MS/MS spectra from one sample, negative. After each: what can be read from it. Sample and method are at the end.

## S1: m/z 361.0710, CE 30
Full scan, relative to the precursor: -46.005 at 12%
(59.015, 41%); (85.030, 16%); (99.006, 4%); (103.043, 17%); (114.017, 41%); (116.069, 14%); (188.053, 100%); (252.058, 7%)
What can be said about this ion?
Small ions: 85.030 C4H5O2-, 59.015 C2H3O2-. No confident formula. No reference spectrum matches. Eluted at 2.0 min.

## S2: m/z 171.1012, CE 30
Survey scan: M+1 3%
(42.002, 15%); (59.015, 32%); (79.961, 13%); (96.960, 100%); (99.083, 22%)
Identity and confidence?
Ion formula probably C9H15O3-. A better scan would help confirm this. Much of the strong signal is not assigned to this ion. Eluted at 2.0 min.

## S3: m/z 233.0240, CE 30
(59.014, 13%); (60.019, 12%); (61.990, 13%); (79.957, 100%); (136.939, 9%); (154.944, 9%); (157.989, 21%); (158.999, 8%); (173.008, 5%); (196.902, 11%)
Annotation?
Reads as inorganic or metal-containing ion. Eluted at 2.0 min.

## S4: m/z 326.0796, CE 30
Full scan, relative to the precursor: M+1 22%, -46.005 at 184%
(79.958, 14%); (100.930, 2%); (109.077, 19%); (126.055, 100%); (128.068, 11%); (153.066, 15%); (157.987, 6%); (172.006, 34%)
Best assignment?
Ranked ion formulas (unconfirmed): C13H16N3O5S- 0.61. Assuming C13H16N3O5S-: fragments: 172.006 C6H6NO3S-, 153.066 C7H9N2O2-, 126.055 C6H8NO2-, 109.077 C6H9N2-. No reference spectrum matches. Eluted at 2.0 min.

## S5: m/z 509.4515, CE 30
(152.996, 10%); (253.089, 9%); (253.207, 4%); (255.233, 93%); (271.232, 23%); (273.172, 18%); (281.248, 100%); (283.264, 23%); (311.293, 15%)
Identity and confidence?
Ion formula probably C32H61O4-. A better scan would help confirm this. The spectrum may be mixed. Eluted at 2.1 min.
Fragment ions: 255.233: C16H31O2- | 281.248: C18H33O2- | 283.264: C18H35O2- | 311.293: C20H39O2-
Chance of each structure for C32H62O4 [M-H]-: 4-hexadecanoyloxyhexadecanoic acid, CCCCCCCCCCCCCCCC(=O)OC(CCCCCCCCCCCC)CCC(=O)O (0.14) | 3-hexadecanoyloxyhexadecanoic acid, CCCCCCCCCCCCCCCC(=O)OC(CCCCCCCCCCCCC)CC(=O)O (0.08) | 9-hexadecanoyloxyhexadecanoic acid, CCCCCCCCCCCCCCCC(=O)OC(CCCCCCC)CCCCCCCC(=O)O (0.05) | 7-hexadecanoyloxyhexadecanoic acid, CCCCCCCCCCCCCCCC(=O)OC(CCCCCCCCC)CCCCCC(=O)O (0.04) | 14-hexadecanoyloxyhexadecanoic acid, CCCCCCCCCCCCCCCC(=O)OC(CC)CCCCCCCCCCCCC(=O)O (0.04) | none of these (0.65)

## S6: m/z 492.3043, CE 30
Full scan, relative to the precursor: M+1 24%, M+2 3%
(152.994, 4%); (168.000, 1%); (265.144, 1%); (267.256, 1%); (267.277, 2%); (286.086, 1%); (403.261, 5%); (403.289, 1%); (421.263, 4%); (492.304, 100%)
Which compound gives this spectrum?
Likely formula C24H48NO7P ([M-H]-, ion C24H47NO7P-). Eluted at 2.1 min.
Fragment ions: 265.144: C15H21O4- | 403.261: C21H40O5P- (C3H7NO2 lost) | 492.304: C24H47NO7P- precursor
Chance of each structure for C24H48NO7P [M-H]-: CCCCCCCCCCCCCCCCC=COCC(O)COP(=O)(O)OCCNC=O (in silico) (0.19) | none of these (0.81)

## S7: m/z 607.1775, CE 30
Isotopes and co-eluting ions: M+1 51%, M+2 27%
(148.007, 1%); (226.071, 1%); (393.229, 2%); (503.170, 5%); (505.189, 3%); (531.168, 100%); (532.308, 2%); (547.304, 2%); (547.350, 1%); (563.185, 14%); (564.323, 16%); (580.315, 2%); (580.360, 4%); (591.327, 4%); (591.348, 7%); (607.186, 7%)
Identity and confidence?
Losses from the precursor: CO2 to 563.185. Ranked ion formulas (unconfirmed): C25H36O15P- 0.38. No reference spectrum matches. Eluted at 2.1 min.

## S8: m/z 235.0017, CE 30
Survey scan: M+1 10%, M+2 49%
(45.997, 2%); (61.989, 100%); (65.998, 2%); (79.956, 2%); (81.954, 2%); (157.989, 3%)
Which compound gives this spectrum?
Ranked ion formulas (unconfirmed): C6H7N2O6S- 0.76. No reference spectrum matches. Eluted at 2.1 min.

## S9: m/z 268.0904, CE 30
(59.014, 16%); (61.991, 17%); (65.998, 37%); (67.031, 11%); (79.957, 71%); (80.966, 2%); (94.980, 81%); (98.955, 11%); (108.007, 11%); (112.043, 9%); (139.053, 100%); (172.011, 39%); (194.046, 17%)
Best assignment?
Ion formula probably C11H14N3O5-. A better scan would help confirm this. Much of the strong signal is not assigned to this ion. Eluted at 2.1 min.

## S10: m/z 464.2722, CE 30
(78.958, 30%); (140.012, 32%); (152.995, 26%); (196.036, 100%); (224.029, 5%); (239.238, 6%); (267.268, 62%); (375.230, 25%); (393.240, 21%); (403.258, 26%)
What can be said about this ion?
Likely the lipid LPE 17:1 (C22H44NO7P, [M-H]-). Eluted at 2.1 min.
Fragment ions: 78.958: O3P- | 152.995: C3H6O5P- | 196.036: C5H11NO5P- | 239.238: C16H31O- | 267.268: C18H35O- | 375.230: C19H36O5P- (C3H7NO2 lost) | 393.240: C19H38O6P- (C3H5NO lost) | 403.258: C21H40O5P- (CH3NO2 lost)

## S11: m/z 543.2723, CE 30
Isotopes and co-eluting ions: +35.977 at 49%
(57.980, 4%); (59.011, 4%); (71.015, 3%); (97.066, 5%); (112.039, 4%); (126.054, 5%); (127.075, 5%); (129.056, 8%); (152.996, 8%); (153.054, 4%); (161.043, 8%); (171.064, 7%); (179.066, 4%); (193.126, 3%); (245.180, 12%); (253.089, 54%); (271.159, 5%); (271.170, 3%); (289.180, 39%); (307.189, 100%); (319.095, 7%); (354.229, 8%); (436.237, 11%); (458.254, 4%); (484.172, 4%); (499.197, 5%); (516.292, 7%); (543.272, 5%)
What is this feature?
Ion formula probably C25H45NaO9P-. This ion alone may not settle the call. Eluted at 2.1 min.
Fragment ions: 97.066: C6H9O- | 129.056: C6H9O3- | 161.043: C4H10NaO5- | 171.064: C6H12NaO4- | 253.089: C16H13O3- | 543.272: C25H45NaO9P- precursor

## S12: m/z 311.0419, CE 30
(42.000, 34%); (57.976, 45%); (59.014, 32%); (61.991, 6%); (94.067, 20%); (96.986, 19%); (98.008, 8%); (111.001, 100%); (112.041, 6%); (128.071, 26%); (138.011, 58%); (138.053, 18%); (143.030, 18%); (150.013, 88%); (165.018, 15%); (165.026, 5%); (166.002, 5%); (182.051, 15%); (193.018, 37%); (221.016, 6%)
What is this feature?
Small ions: 112.041 C5H6NO2-, 94.067 C6H8N-, 59.014 C2H3O2-. No confident formula. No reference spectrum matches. Eluted at 2.2 min.

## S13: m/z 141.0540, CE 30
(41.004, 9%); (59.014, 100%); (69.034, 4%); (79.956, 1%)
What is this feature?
Likely formula C7H10O3 ([M-H]-, ion C7H9O3-). Eluted at 2.2 min.
Fragment ions: 41.004: C2HO- | 59.014: C2H3O2- (C5H6O lost)

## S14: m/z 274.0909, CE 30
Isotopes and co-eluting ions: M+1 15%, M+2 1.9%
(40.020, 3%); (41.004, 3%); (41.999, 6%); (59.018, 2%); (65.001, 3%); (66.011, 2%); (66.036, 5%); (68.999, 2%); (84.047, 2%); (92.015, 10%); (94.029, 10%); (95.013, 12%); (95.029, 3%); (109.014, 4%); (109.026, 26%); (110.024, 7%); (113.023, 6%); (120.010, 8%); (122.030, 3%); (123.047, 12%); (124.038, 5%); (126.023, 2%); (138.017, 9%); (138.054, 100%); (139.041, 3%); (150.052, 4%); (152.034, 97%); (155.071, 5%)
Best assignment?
Ranked ion formulas (unconfirmed): C11H16NO7- 0.65. If right, neutral C11H17NO7, [M-H]-. Assuming C11H16NO7-: assigned ions: 155.071 C8H11O3-, 152.034 C7H6NO3-, 123.047 C7H7O2-, 113.023 C5H5O3-, 110.024 C5H4NO2-, 109.014 C2H5O5-, 95.013 C5H3O2-, 94.029 C5H4NO-, 66.036 C4H4N-, 41.999 CNO-. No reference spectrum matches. Eluted at 2.2 min.

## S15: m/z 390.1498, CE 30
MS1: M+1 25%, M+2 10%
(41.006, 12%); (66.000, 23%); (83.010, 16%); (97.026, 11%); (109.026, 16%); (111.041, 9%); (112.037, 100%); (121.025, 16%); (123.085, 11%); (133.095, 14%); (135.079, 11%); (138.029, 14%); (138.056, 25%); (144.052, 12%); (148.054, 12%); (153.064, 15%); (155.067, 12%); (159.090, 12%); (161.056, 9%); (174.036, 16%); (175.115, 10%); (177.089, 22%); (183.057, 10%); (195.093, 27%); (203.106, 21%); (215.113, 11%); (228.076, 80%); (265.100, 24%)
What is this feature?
Ion formula probably C20H24NO7-. A better scan would help confirm this. Much of the strong signal is not assigned to this ion. Eluted at 2.2 min.

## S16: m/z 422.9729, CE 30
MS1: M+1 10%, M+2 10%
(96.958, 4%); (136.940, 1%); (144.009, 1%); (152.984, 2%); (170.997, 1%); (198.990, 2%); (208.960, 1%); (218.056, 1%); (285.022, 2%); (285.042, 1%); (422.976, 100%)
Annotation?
Reads as inorganic or metal-containing ion. Eluted at 2.2 min.

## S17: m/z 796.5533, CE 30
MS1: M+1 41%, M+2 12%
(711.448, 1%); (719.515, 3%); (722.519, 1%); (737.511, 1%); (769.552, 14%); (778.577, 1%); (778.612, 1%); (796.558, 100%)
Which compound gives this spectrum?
Ion formula probably C44H79NO9P-. This ion alone may not settle the call. Eluted at 2.2 min.

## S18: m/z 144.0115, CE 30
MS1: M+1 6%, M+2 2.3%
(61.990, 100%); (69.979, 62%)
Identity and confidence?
Ion formula probably C5H6NO2S-. This ion alone may not settle the call. Much of the strong signal is not assigned to this ion. Eluted at 2.2 min.

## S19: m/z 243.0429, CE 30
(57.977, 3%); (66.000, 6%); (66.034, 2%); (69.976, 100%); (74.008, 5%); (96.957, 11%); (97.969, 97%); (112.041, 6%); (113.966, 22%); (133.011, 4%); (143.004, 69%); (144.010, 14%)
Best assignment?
Ion formula probably C9H11N2O4S-. Eluted at 2.2 min.
Fragment ions: 69.976: C2NS- | 74.008: C2H4NS- | 97.969: C3NOS- | 112.041: C5H6NO2- | 113.966: C3NO2S- | 133.011: C8H5S-

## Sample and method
Acquired on: ABI Sciex 6600 TripleTOF
Sample metadata: run type: pooled QC; method: HILIC, negative mode; chromatography: HILIC; ACQUITY UPLC BEH Amide (100 x 2.1mm,1.7um); sample source: holobiont; material: Holobiont
Dataset: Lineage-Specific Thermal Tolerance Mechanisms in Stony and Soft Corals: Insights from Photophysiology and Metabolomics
